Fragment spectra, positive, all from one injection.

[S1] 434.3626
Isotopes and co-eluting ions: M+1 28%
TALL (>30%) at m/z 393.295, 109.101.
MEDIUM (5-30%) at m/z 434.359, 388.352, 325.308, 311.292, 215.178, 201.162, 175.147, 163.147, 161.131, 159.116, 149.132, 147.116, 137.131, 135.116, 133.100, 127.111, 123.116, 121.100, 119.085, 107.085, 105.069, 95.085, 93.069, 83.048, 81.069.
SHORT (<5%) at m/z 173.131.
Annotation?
Likely formula C27H44O3 ([M+NH4]+, ion C27H48NO3+). Class: Prenol lipids. Retention 475 s. Energy setting: 27.
Peaks:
434.359: precursor
325.308: C21H41O2+ loss of C6H7NO
311.292: C20H39O2+ loss of C7H9NO
215.178: C16H23+
201.162: C15H21+
175.147: C13H19+
173.131: C13H17+
163.147: C12H19+
161.131: C12H17+
159.116: C12H15+
149.132: C11H17+
147.116: C11H15+
137.131: C10H17+
135.116: C10H15+
133.100: C10H13+
127.111: C8H15O+
123.116: C9H15+
121.100: C9H13+
119.085: C9H11+
109.101: C8H13+
107.085: C8H11+
105.069: C8H9+
95.085: C7H11+
93.069: C7H9+
83.048: C5H7O+
81.069: C6H9+
Possible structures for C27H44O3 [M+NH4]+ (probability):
Secalciferol, C=C1CCC(O)CC1=CC=C1CCCC2(C)C1CCC2C(C)CCC(O)C(C)(C)O, p=10%
something else, p=90%

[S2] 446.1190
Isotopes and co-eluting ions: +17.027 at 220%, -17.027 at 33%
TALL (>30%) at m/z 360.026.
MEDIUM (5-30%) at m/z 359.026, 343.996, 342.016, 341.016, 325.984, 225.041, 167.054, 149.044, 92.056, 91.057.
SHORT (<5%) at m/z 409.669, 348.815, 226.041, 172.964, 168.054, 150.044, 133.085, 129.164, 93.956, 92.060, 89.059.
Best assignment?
Likely siloxane background ion. A better scan would help confirm this. Retention 475 s. Energy setting: 27.

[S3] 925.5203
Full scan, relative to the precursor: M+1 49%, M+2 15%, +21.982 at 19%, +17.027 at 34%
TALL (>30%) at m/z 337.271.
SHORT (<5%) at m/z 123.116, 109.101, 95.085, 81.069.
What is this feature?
[M+H]+ of C45H82O15P2; probably DLCL 36:4, CCCCCC=CC=CCCCCCCCCC(=O)OCC(O)COP(=O)(O)OCC(O)COP(=O)(O)OCC(O)COC(=O)CCCCCCCCC=CC=CCCCCC or a near isomer. Class: Glycerophospholipids. Retention 475 s. Energy setting: 27.
Peaks:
337.271: C21H37O3+
95.085: C7H11+
Possible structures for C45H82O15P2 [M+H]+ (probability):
DLCL 36:4, CCCCCC=CC=CCCCCCCCCC(=O)OCC(O)COP(=O)(O)OCC(O)COP(=O)(O)OCC(O)COC(=O)CCCCCCCCC=CC=CCCCCC, p=40%
something else, p=60%

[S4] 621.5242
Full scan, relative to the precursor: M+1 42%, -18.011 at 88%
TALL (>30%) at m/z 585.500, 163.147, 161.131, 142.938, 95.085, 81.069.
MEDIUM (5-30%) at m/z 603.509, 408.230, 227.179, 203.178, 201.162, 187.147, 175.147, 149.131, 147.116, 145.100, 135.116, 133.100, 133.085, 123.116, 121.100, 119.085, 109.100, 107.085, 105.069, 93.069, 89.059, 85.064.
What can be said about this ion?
Losses from the precursor: H2O to 603.509, 2 H2O to 585.500. By mass alone: 163.147 C12H19+, 161.131 C12H17+, 149.131 C11H17+, 147.116 C11H15+, 145.100 C11H13+, 135.116 C10H15+, 133.100 C10H13+, 123.116 C9H15+, 121.100 C9H13+, 119.085 C9H11+, 109.100 C8H13+, 107.085 C8H11+, 105.069 C8H9+, 95.085 C7H11+, 93.069 C7H9+, 89.059 C4H9O2+, 85.064 C5H9O+, 81.069 C6H9+. Commonly read as 89.059 (polyethylene glycol unit), though other structures fit. Retention 476 s. Energy setting: 27.

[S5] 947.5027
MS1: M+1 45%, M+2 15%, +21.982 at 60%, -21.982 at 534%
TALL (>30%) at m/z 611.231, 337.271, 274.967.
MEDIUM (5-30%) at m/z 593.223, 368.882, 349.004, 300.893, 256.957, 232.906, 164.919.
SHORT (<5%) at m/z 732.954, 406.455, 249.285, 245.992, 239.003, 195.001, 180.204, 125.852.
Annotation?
Tentatively CCCCCC=CCC=CCCCCCCCC(=O)OCC(O)COP(=O)(O)OCC(O)COP(=O)(O)OCC(O)COC(=O)CCCCCCCC=CCC=CCCCCC or a related isomer (C45H82O15P2, [M+Na]+). Retention 477 s. Energy setting: 27.
Peaks:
611.231: C24H46NaO12P2+
337.271: C21H37O3+
274.967: C3H10NaO9P2+
256.957: C3H8NaO8P2+
Possible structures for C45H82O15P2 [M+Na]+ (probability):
CCCCCC=CCC=CCCCCCCCC(=O)OCC(O)COP(=O)(O)OCC(O)COP(=O)(O)OCC(O)COC(=O)CCCCCCCC=CCC=CCCCCC, p=65%
something else, p=35%

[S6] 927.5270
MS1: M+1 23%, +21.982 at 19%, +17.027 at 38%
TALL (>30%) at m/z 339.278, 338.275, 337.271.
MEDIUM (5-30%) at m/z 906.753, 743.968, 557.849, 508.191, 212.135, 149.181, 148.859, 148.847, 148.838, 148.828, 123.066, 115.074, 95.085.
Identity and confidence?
Ion formula probably C45H83O15P2+. Class: Glycerophospholipids. What was isolated is the M+2 isotope of that ion. Retention 477 s. Energy setting: 27.

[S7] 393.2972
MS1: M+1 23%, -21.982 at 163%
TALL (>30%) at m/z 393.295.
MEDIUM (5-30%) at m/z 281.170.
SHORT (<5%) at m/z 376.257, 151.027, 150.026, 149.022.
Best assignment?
[M+Na]+ of C22H42O4; probably Di(2-ethylhexyl) adipate, CCCCC(CC)COC(=O)CCCCC(=O)OCC(CC)CCCC or a near isomer. Retention 477 s. Energy setting: 27.

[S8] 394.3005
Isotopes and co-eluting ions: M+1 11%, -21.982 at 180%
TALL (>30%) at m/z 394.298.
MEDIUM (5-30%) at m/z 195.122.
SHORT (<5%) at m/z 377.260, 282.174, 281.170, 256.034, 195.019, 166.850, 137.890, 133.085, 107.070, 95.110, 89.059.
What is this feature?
The ion is C22H42NaO4+. What was isolated is the M+1 isotope of that ion. Retention 478 s. Energy setting: 27.

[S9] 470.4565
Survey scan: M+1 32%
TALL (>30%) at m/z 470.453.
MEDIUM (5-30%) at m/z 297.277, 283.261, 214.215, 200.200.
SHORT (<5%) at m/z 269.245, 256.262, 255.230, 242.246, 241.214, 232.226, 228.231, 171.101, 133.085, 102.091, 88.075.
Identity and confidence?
Tentatively the lipid Cer 29:0;O2 (C29H59NO3, [M+H]+). A better scan would help confirm this. Retention 478 s. Energy setting: 27.
Peaks:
470.453: precursor
297.277: C19H37O2+ loss of C10H23NO
283.261: C18H35O2+ loss of C11H25NO
269.245: C17H33O2+
256.262: C16H34NO+
255.230: C16H31O2+
242.246: C15H32NO+
228.231: C14H30NO+
214.215: C13H28NO+
200.200: C12H26NO+

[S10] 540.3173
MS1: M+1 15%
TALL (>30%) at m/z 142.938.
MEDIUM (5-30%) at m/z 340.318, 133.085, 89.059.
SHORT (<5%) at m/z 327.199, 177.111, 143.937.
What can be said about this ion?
By mass alone: 133.085 C6H13O3+, 89.059 C4H9O2+. Retention 479 s. Energy setting: 27.

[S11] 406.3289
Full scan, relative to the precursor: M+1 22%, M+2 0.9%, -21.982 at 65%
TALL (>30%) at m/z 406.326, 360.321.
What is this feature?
The ion is C23H45NNaO3+. A better scan would help confirm this. Retention 480 s. Energy setting: 27.
Peaks:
406.326: precursor
360.321: C22H43NNaO+ loss of CH2O2
Possible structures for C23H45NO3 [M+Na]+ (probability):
Serinolamide A, CCCCCCCCCCCCCC=CCCC(=O)N(C)C(CO)COC, p=19%
11-(dodecanoylamino)undecanoic acid, CCCCCCCCCCCC(=O)NCCCCCCCCCCC(=O)O, p=3%
something else, p=78%

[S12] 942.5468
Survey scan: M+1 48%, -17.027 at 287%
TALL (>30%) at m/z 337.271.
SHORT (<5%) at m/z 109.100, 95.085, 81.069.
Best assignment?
Ion formula probably C45H86NO15P2+. This ion alone may not settle the call. Retention 480 s. Energy setting: 27.
Peaks:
337.271: C21H37O3+

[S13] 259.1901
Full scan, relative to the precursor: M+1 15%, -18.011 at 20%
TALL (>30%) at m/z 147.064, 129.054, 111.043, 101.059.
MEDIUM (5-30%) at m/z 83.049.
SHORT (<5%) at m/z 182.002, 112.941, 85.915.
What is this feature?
[M+H]+ of C14H26O4; probably Mono(2-ethylhexyl) adipate, CCCCC(CC)COC(=O)CCCCC(=O)O or a near isomer. Class: Fatty Acyls. Retention 480 s. Energy setting: 27.
Peaks:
147.064: C6H11O4+ loss of C8H16
129.054: C6H9O3+ loss of C8H18O
111.043: C6H7O2+ loss of C8H20O2
101.059: C5H9O2+ loss of C9H18O2
83.049: C5H7O+ loss of C9H20O3
Possible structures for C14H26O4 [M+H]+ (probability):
Mono(2-ethylhexyl) adipate, CCCCC(CC)COC(=O)CCCCC(=O)O, p=40%
Diisobutyl adipate, CC(C)COC(=O)CCCCC(=O)OCC(C)C, p=4%
something else, p=56%

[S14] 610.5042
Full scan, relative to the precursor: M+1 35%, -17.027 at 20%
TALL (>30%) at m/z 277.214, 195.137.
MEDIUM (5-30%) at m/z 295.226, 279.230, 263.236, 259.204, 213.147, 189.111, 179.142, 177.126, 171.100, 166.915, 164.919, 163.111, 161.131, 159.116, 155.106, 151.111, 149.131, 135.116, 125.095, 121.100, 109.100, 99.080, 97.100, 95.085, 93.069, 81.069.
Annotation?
Likely formula C36H64O6 ([M+NH4]+, ion C36H68NO6+). Retention 480 s. Energy setting: 27.
Peaks:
295.226: C18H31O3+
279.230: C18H31O2+
277.214: C18H29O2+
263.236: C18H31O+
259.204: C18H27O+
213.147: C12H21O3+
195.137: C12H19O2+
189.111: C9H17O4+
179.142: C12H19O+
177.126: C12H17O+
171.100: C9H15O3+
163.111: C11H15O+
161.131: C12H17+
159.116: C12H15+
155.106: C9H15O2+
151.111: C10H15O+
149.131: C11H17+
135.116: C10H15+
125.095: C8H13O+
121.100: C9H13+
109.100: C8H13+
99.080: C6H11O+
97.100: C7H13+
95.085: C7H11+
93.069: C7H9+
81.069: C6H9+

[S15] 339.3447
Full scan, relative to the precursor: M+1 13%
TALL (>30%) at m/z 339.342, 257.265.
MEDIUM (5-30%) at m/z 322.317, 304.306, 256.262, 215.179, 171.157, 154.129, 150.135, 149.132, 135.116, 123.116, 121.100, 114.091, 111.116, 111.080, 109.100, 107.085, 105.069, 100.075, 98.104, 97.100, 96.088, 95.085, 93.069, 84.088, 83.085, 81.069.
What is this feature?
The ion is C22H44NO+. What was isolated is the M+1 isotope of that ion. Retention 481 s. Energy setting: 27.

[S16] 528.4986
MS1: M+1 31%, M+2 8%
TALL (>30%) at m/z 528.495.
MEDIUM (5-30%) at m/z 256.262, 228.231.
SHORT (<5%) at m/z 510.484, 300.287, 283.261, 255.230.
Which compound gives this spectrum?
Likely formula C32H65NO4 ([M+H]+, ion C32H66NO4+). Class: Sphingolipids. Retention 481 s. Energy setting: 27.
Peaks:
528.495: precursor
510.484: C32H64NO3+ loss of H2O
300.287: C18H38NO2+
283.261: C18H35O2+
256.262: C16H34NO+
255.230: C16H31O2+
228.231: C14H30NO+

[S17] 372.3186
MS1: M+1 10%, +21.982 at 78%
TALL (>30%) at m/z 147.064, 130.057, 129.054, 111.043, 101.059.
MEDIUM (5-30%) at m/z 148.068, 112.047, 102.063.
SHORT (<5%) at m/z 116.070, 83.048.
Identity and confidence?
[M+H]+ of C22H42O4, probably Di(2-ethylhexyl) adipate, CCCCC(CC)COC(=O)CCCCC(=O)OCC(CC)CCCC. What was isolated is the M+1 isotope of that ion. Retention 481 s. Energy setting: 27.

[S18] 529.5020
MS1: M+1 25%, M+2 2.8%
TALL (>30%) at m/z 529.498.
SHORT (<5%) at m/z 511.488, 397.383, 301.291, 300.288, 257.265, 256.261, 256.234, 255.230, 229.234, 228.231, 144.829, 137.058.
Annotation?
The ion is C32H66NO4+. What was isolated is the M+1 isotope of that ion. Retention 482 s. Energy setting: 27.

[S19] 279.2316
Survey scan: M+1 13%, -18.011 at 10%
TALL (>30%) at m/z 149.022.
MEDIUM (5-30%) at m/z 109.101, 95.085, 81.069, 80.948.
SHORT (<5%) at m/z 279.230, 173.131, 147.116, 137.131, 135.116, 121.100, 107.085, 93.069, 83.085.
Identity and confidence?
The ion is C18H31O2+. Much of the strong signal is not assigned to this ion. Retention 482 s. Energy setting: 27.

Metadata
Sample origin: Helicoverpa armigera
Instrument: Thermo Fusion Tribrid Orbitrap
Material: whole larvae
Medium: artificial diet
Treatment: artificial diet (control)
Time: late response (48 h)
Method: positive mode
This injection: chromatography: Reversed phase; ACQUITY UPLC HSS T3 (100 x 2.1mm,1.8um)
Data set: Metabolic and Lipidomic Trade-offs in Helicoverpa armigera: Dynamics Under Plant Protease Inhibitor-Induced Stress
